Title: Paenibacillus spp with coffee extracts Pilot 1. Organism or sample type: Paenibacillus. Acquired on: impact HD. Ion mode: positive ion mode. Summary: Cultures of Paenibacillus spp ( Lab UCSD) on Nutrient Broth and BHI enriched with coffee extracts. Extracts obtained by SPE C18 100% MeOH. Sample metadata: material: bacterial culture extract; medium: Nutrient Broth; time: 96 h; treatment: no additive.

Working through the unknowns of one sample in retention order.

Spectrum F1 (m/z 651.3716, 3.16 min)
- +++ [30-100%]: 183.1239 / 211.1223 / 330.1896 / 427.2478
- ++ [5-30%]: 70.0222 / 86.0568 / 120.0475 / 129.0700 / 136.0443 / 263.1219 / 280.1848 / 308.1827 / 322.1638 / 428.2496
Low-mass fragments fit 129.0700 C10H9+. Formula: undetermined. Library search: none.

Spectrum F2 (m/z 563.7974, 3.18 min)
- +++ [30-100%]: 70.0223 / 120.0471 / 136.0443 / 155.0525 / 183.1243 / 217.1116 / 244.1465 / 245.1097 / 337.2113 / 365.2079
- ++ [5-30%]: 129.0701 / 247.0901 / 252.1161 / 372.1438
Low-mass fragments fit 129.0701 C10H9+. Formula: undetermined. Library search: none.

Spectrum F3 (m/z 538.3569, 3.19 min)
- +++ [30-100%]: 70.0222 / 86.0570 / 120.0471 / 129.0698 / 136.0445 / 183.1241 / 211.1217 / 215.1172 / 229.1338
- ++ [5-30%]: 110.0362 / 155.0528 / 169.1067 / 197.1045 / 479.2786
Low-mass fragments fit 129.0698 C10H9+. Formula: undetermined. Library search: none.

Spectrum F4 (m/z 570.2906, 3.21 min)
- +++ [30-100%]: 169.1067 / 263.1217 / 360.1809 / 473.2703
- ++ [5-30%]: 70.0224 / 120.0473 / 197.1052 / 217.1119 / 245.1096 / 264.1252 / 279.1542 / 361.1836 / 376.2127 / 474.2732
Formula: undetermined. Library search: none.

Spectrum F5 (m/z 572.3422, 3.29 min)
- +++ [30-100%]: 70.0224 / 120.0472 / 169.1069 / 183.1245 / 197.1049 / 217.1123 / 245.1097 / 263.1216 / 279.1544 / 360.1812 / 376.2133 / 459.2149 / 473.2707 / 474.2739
Formula: undetermined. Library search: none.

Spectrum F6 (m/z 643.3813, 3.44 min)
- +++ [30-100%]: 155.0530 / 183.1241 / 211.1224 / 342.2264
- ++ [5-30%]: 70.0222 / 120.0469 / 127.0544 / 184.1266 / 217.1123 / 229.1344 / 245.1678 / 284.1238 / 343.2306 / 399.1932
Low-mass fragments fit 127.0544 C10H7+. Formula: undetermined. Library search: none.

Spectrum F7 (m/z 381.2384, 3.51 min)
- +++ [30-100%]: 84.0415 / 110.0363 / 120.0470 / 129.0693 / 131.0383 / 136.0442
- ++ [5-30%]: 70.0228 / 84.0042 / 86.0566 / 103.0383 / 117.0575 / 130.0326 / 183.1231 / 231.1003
Low-mass fragments fit 129.0693 C10H9+, 103.0383 C4H7O3+. Formula: undetermined. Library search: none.

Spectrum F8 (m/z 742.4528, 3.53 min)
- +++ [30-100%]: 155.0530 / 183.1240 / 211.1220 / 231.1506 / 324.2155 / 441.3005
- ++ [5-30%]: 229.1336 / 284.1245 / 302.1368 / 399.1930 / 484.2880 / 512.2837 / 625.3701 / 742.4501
Formula: undetermined. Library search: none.

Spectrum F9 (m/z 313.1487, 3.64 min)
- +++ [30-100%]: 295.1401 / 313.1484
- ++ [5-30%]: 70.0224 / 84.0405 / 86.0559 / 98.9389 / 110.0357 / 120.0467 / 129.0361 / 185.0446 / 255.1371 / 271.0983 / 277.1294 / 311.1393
Formula: undetermined. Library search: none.

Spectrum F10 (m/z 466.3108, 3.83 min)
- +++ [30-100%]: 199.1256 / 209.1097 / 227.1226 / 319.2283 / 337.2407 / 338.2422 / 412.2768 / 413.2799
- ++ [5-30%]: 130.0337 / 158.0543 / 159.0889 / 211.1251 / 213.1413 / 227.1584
Precursor loses 3 H2O to 412.2768. Formula: undetermined. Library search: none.

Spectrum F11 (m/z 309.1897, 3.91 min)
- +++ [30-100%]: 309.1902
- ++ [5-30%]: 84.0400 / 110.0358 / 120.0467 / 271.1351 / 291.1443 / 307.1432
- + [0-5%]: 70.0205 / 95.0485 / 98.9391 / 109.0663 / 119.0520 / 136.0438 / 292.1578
Formula: undetermined. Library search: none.

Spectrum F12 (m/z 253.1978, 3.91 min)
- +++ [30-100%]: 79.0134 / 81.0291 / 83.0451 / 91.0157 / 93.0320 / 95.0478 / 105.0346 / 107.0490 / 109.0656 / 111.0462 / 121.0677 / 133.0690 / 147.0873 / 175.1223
Formula: undetermined. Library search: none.

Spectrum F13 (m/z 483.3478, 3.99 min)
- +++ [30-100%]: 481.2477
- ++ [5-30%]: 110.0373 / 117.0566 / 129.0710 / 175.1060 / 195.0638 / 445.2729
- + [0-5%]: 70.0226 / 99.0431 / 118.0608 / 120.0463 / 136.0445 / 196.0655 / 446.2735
Ion formula probably C31H47O4+. This scan alone may not settle the call. Some main peaks are unassigned, so the spectrum may be mixed.

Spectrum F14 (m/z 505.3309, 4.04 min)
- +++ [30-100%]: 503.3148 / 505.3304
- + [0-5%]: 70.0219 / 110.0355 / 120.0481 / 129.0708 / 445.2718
Ion formula probably C31H46NaO4+. Another ion of the same compound would help confirm this.

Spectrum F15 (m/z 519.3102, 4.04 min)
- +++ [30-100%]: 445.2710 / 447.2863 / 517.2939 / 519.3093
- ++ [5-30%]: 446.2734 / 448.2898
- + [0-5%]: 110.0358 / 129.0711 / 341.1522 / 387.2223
Ion C31H44NaO5+, likely [M+Na]+ of C31H44O5; structure open. (p = 0.80).
Peak assignments: m/z 445.2710 C28H38NaO3+ (loss of C3H6O2) | m/z 447.2863 C28H40NaO3+ (loss of C3H4O2) | m/z 519.3093 precursor

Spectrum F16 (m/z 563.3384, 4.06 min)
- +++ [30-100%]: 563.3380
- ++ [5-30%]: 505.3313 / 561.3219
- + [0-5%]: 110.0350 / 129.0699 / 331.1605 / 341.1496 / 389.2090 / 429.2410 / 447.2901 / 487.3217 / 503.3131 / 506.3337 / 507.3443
Low-mass fragments fit 129.0699 C10H9+, 110.0350 C4H4N3O+. Formula: undetermined. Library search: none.

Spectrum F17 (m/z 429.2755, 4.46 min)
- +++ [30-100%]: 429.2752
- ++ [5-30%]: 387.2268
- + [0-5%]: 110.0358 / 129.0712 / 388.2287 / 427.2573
Precursor loses C3H6 to 387.2268. Candidate ion formulas, none certain: C25H37N2O4+ 0.28. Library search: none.

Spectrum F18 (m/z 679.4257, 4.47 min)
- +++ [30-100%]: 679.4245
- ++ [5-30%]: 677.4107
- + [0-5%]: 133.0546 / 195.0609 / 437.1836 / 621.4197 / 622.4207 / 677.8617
Ion formula probably C32H64NaO13+.

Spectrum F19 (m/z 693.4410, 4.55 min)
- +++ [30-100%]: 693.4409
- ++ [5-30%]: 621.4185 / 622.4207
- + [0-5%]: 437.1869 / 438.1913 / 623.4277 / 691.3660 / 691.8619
[M+Na]+ of C33H66O13; a weak lead is CCCCCCCCCCOCCOCCOCCOCCOCCOCCOCCOCCOCCOCCOCCC(=O)O or something close to it. (p = 0.70)

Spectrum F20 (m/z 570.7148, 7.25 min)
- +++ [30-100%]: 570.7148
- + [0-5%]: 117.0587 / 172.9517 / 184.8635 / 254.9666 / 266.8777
Likely inorganic or metal-containing ion. (p = 0.65)

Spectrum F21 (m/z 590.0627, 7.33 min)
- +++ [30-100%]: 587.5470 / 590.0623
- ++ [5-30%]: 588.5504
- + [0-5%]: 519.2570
Likely inorganic or metal-containing ion. (p = 0.80)

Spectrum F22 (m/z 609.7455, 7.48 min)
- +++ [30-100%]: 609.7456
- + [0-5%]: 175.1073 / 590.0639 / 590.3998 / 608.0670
Likely inorganic or metal-containing ion. This scan alone may not settle the call. (p = 0.78)

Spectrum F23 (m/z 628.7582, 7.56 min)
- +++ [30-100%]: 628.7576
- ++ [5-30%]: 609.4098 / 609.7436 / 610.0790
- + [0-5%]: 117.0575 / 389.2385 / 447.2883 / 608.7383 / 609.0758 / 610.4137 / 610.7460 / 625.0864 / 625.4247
Likely inorganic or metal-containing ion. This scan alone may not settle the call. (p = 0.73)

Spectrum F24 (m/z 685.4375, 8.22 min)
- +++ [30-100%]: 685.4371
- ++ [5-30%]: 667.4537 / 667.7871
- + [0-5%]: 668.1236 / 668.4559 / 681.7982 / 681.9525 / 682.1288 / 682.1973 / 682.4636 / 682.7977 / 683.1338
Ion formula C42H63NaO4P+; adduct and structure open. Another ion of the same compound would help confirm this.

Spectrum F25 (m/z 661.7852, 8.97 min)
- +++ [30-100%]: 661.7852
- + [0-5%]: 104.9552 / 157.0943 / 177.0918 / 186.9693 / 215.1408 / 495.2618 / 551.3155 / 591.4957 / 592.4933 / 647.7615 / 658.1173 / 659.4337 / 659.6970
Likely inorganic or metal-containing ion. This scan alone may not settle the call. (p = 0.78)

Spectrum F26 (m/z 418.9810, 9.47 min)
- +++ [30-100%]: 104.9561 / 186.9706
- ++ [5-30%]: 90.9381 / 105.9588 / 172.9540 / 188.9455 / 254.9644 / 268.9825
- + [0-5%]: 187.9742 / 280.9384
Likely inorganic or metal-containing ion. (p = 0.80)

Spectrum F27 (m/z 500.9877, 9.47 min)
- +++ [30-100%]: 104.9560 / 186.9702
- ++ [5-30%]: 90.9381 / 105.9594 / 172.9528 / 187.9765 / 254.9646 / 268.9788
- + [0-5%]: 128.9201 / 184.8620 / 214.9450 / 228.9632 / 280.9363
Likely inorganic or metal-containing ion. (p = 0.80)

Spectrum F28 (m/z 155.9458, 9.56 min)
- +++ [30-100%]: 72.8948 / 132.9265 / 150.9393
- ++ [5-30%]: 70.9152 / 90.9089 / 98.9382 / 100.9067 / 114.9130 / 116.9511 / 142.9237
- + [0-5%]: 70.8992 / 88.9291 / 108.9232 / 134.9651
Likely inorganic or metal-containing ion. (p = 0.80)

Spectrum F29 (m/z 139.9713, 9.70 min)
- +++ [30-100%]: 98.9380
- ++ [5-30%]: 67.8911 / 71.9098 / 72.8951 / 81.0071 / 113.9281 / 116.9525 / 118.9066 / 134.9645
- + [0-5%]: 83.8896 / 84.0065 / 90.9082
Likely inorganic or metal-containing ion. (p = 0.80)
